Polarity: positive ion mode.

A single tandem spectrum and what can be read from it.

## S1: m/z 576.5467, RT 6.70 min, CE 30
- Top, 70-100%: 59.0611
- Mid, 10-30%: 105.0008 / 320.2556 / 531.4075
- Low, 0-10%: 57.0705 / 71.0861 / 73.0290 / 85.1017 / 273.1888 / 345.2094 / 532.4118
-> Candidate ion formulas, none certain: C36H70N3O2+ 0.13. Low-mass fragments fit 59.0611 C2H7N2+.
